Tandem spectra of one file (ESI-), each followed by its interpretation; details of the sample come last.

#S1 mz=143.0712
59.0135/100(C2H3O2-)  66.9204/3  80.9164/4  83.9233/3  140.8901/3
Interpretation: Ion C7H11O3-, likely [M-H]- of C7H12O3; structure open. The spectrum may be mixed. tR 13.2 min. CE 35.

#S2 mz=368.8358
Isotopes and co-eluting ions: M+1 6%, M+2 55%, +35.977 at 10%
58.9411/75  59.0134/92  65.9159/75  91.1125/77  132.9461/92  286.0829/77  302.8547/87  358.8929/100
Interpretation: Reads as inorganic or metal-containing ion. tR 13.2 min. CE 35.

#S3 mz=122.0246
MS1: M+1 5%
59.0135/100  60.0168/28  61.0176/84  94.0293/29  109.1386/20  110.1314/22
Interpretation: Tentative composition C6H4NO2-. tR 13.2 min. CE 35.

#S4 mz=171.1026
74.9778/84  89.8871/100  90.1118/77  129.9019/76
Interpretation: Tentative composition C9H15O3-. Some main peaks are unassigned, so the spectrum may be mixed. tR 13.2 min. CE 35.

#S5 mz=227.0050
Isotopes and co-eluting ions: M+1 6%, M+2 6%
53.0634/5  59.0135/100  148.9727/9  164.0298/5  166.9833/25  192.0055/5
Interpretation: Neutral losses: C2H4O2 to 166.9833. Tentative formulas, best first: C6H11O5S2- (score 0.39, explains 74%). tR 13.2 min. CE 35.

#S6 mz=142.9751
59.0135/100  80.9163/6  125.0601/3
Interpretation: Tentative composition C2H4ClO5-. This ion alone may not settle the call. The spectrum may be mixed. tR 13.2 min. CE 35.

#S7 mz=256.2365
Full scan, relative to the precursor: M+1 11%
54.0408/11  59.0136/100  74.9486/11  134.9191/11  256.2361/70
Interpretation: Composition C16H31O2-; not identified further. What was isolated is the M+1 isotope of that ion. tR 13.2 min. CE 35.

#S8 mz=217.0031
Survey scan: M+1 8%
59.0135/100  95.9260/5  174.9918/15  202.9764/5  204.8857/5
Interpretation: Neutral losses: C2H2O to 174.9918. Tentative formulas, best first: C4H11O6P2- (score 0.10, explains 48%). tR 13.2 min. CE 35.

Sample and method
Organism: Vibrio cholerae
Instrument: Thermo Fusion Orbitrap
Method: hilic neg
Material: bacterial cells
Strain: N16961 background
Project: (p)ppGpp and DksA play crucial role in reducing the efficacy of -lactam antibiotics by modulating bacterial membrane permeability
